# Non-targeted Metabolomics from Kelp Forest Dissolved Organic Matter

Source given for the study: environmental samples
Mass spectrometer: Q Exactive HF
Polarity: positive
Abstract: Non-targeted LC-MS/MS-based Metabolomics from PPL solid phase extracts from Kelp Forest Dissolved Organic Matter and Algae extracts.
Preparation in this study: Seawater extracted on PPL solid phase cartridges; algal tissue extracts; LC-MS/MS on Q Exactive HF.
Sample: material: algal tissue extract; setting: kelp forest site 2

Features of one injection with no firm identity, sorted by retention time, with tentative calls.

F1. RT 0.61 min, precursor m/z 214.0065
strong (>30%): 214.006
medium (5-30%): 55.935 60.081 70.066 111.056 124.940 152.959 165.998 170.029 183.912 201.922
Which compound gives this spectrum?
Unassigned.

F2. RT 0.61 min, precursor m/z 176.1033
strong (>30%): 58.066 [C3H8N+] 60.081 [C3H10N+] 70.066 [C4H8N+] 100.113 113.071 [C5H9N2O+] 144.102 159.077 [C6H11N2O3+]
medium (5-30%): 55.019 [C3H3O+] 59.074 85.029 [C4H5O2+] 87.044 [C4H7O2+] 114.055 [C5H8NO2+] 115.087 [C5H11N2O+] 116.071 [C5H10NO2+] 117.055 [C5H9O3+] 130.086 158.081
weak (<5%): 112.076
Identity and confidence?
Likely Citrulline, NC(=O)NCCCC(N)C(=O)O (C6H13N3O3, [M+H]+). Class: Carboxylic acids and derivatives. Confidence 0.89.
Ranked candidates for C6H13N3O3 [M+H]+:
0.89 Citrulline, NC(=O)NCCCC(N)C(=O)O
0.11 not listed

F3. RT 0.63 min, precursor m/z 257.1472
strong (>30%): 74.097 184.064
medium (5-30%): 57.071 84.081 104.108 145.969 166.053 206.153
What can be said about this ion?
Tentative composition C10H22N2NaO4+. Another ion of the same compound would help confirm this. Some main peaks are unassigned, so the spectrum may be mixed.

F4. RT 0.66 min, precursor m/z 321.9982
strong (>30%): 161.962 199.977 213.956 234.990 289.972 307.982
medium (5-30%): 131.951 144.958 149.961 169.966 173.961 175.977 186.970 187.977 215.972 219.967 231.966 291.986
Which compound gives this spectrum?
Likely inorganic or metal-containing ion. Confidence 0.65.

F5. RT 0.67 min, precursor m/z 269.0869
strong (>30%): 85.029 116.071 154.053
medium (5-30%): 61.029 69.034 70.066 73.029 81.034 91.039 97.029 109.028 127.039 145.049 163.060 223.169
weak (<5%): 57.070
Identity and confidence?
Fragments with one fitting formula: 116.071 C5H10NO2+, 91.039 C3H7O3+, 85.029 C4H5O2+, 73.029 C3H5O2+, 70.066 C4H8N+, 69.034 C4H5O+.

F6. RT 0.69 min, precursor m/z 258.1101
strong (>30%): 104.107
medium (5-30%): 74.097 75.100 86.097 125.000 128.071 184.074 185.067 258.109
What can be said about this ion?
Ranked ion formulas (unconfirmed): C8H21NO6P+ 0.76. If C8H21NO6P+: fragments: 184.074 C5H15NO4P+, 128.071 C6H10NO2+, 125.000 C2H6O4P+, 104.107 C5H14NO+, 86.097 C5H12N+, 74.097 C4H12N+. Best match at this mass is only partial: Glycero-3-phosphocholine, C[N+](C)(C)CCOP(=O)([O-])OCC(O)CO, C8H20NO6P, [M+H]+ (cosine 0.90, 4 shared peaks).

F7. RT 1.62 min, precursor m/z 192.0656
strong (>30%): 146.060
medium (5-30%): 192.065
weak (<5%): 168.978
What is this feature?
Losses from the precursor: CH2O2 to 146.060. Fragments with one fitting formula: 146.060 C9H8NO+. Ranked ion formulas (unconfirmed): C10H10NO3+ 0.94. If right, neutral C10H9NO3, [M+H]+.

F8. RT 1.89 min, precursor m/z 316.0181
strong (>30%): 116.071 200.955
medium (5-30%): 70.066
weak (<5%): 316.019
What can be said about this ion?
Fragments with one fitting formula: 70.066 C4H8N+. Ranked ion formulas (unconfirmed): C12H15BrNO4+ 0.29.

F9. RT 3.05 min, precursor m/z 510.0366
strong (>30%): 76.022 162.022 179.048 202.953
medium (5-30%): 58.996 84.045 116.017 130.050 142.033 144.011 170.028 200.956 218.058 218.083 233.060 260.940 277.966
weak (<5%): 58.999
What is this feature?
Fragments with one fitting formula: 130.050 C5H8NO3+, 84.045 C4H6NO+.

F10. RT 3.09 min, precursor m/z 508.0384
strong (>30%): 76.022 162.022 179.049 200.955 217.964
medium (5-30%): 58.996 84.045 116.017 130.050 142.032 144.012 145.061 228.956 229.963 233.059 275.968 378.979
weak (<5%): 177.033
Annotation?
Fragments with one fitting formula: 145.061 C5H9N2O3+, 130.050 C5H8NO3+, 84.045 C4H6NO+.

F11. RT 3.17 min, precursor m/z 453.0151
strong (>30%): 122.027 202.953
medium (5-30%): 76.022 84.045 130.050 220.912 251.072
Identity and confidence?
Fragments with one fitting formula: 130.050 C5H8NO3+, 84.045 C4H6NO+.

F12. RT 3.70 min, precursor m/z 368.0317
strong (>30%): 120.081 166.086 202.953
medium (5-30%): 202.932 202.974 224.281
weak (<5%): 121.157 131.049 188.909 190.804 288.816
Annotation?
Fragments with one fitting formula: 120.081 C8H10N+. Ranked ion formulas (unconfirmed): C11H15ClN3O7S+ 0.23.

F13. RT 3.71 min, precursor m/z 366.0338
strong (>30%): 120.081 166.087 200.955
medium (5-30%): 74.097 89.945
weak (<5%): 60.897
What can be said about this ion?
Fragments with one fitting formula: 120.081 C8H10N+, 74.097 C4H12N+. Ranked ion formulas (unconfirmed): C16H17BrNO4+ 0.24.

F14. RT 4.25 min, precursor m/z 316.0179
strong (>30%): 70.066 [C4H8N+] 316.018 [C12H15BrNO4+ (precursor)]
medium (5-30%): 148.960 [C4H6BrO+] 270.984
weak (<5%): 71.050 176.955 186.939 192.066 204.950
What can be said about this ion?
Tentative composition C12H15BrNO4+. Confidence 0.65.

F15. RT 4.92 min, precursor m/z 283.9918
strong (>30%): 177.079 [C10H11NO2+•] 255.997 [C10H11BrNO2+] 283.992 [C11H11BrNO3+ (precursor)]
medium (5-30%): 70.066 [C4H8N+] 89.061 149.085 176.071 [C10H10NO2+] 213.951 [C7H5BrNO2+] 214.933 254.989 [C10H10BrNO2+•] 269.981
weak (<5%): 110.889
Identity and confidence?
Tentative composition C11H11BrNO3+. Confidence 0.50.

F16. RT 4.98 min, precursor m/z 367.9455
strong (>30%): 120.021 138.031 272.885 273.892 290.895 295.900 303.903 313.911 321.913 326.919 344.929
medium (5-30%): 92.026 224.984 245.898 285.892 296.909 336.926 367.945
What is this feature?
Likely inorganic or metal-containing ion. Confidence 0.65.

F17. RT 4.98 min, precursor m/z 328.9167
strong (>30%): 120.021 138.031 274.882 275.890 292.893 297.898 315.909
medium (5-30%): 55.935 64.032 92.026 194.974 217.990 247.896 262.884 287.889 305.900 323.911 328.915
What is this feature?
Likely inorganic or metal-containing ion. Confidence 0.65.

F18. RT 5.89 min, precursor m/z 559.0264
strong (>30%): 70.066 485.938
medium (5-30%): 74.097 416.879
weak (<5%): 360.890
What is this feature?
Fragments with one fitting formula: 74.097 C4H12N+, 70.066 C4H8N+.

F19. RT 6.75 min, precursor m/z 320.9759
strong (>30%): 214.063 [C13H10O3+•] 320.975 [C14H10BrO4+ (precursor)]
medium (5-30%): 168.058 [C12H8O+•] 186.067 196.052 [C13H8O2+•] 242.057 [C14H10O4+•] 246.975 274.971 [C13H8BrO2+] 292.982 [C13H10BrO3+] 302.965 [C14H8BrO3+]
weak (<5%): 213.056 214.086 220.883 224.046 264.985
What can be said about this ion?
Ion C14H10BrO4+, likely [M+H]+ of C14H9BrO4; structure open. Confidence 0.71.

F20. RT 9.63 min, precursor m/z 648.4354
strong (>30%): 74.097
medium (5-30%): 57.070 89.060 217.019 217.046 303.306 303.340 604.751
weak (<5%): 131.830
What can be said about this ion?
Fragments with one fitting formula: 89.060 C4H9O2+, 74.097 C4H12N+, 57.070 C4H9+.

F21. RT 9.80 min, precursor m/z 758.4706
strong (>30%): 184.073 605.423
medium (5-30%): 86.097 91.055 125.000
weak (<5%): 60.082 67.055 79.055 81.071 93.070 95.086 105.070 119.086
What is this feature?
Fragments with one fitting formula: 91.055 C7H7+, 86.097 C5H12N+.

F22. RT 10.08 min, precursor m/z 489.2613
strong (>30%): 67.055 [C5H7+] 81.070 [C6H9+] 95.086 [C7H11+] 98.985 [H4O4P+] 155.010 [C3H8O5P+] 261.221 335.258 [C21H35O3+]
medium (5-30%): 57.034 [C3H5O+] 79.055 [C6H7+] 93.070 [C7H9+] 105.070 [C8H9+] 107.086 [C8H11+] 109.101 [C8H13+] 121.102 [C9H13+] 131.086 [C10H11+] 135.117 [C10H15+] 216.805 243.210 [C18H27+]
What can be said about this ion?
Tentative composition C24H42O8P+. Confidence 0.52.

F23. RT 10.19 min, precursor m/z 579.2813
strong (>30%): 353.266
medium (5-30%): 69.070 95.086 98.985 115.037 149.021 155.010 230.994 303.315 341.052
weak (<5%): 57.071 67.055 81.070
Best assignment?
Tentative composition C25H48NaO11S+.

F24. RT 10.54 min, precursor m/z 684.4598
strong (>30%): 57.071 [C4H9+] 67.055 [C5H7+] 71.086 [C5H11+] 79.055 [C6H7+] 81.070 [C6H9+] 91.055 [C7H7+] 93.070 [C7H9+] 95.086 [C7H11+] 105.070 [C8H9+] 119.086 [C9H11+] 285.242 [C17H33O3+] 543.441
medium (5-30%): 69.071 [C5H9+] 85.102 [C6H13+] 109.102 [C8H13+] 133.101 [C10H13+] 161.132 [C12H17+] 211.206 [C14H27O+]
Which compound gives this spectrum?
The ion is C37H67NO8P+. Class: Glycerophospholipids. Confidence 1.00.

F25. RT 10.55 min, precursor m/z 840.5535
strong (>30%): 184.073
medium (5-30%): 86.097 [C5H12N+] 125.000
weak (<5%): 60.081 [C3H10N+]
Identity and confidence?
Tentative composition C47H80NNaO8P+. Another ion of the same compound would help confirm this. Confidence 0.76.
